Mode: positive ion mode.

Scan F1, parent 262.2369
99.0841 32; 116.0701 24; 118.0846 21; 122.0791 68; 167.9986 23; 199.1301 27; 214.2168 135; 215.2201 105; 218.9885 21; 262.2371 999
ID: Ion formula C14H32NO3+; adduct and structure open. This scan alone may not settle the call. Retention 253 s.

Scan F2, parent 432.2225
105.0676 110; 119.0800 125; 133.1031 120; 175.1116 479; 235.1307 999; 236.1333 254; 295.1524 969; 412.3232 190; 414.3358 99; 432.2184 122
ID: Best ion formula, uncertain: C20H34NO9+. This scan alone may not settle the call. Retention 255 s.

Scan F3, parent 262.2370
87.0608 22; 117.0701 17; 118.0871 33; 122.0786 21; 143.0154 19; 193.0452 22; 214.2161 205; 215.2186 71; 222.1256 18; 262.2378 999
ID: Ion formula C14H32NO3+; adduct and structure open. This scan alone may not settle the call. (p = 0.92). Retention 253 s.
Peak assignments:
  214.2161 = C13H28NO+
  262.2378 = C14H32NO3+ precursor

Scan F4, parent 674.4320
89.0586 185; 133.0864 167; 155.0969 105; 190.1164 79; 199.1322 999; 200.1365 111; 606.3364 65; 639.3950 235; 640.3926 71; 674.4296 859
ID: Likely formula C31H60O14 ([M+NH4]+, ion C31H64NO14+). This scan alone may not settle the call. (p = 0.70). Retention 252 s.
Peak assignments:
  89.0586 = C4H9O2+
  133.0864 = C6H13O3+
  199.1322 = C11H19O3+
  639.3950 = C31H59O13+
  640.3926 = C30H58NO13+
  674.4296 = C31H64NO14+ precursor

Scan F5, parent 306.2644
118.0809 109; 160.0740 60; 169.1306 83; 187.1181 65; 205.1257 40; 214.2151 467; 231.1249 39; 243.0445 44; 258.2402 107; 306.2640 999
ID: Candidate ion formulas, none certain: C16H36NO4+ 0.09. Retention 253 s.

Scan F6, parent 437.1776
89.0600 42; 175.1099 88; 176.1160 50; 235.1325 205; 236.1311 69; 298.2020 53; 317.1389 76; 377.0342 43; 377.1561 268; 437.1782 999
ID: Best ion formula, uncertain: C20H30NaO9+. (p = 0.83). Retention 254 s.
Peak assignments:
  89.0600 = C4H9O2+
  175.1099 = C10H16NaO+
  235.1325 = C14H19O3+
  317.1389 = C18H21O5+
  377.1561 = C18H26NaO7+
  437.1782 = C20H30NaO9+ precursor

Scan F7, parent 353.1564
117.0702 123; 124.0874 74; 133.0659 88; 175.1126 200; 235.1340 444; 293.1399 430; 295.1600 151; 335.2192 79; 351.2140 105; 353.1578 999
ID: Best ion formula, uncertain: C16H26NaO7+. This scan alone may not settle the call. Retention 254 s.

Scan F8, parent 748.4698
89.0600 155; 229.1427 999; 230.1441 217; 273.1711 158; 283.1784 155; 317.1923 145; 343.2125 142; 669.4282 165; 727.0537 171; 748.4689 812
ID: Best ion formula, uncertain: C34H70NO16+. This spectrum alone may not be enough to confirm it. (p = 0.51). Retention 253 s.
Peak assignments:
  89.0600 = C4H9O2+
  229.1427 = C12H21O4+
  273.1711 = C17H23NO2+•
  283.1784 = C15H25NO4+•
  343.2125 = C18H31O6+
  748.4689 = C34H70NO16+ precursor

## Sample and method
Organism or sample type: Homo sapiens
Mass spectrometer: maXis impact HD
Preparation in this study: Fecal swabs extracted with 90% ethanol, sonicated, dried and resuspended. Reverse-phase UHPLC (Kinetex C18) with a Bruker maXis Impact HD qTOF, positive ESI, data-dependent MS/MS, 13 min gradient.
Material: stool (fecal swab)
Extract: 90% ethanol-water
Method: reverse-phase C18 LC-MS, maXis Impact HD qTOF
Project: American Gut Phase 1 - Metabolomics
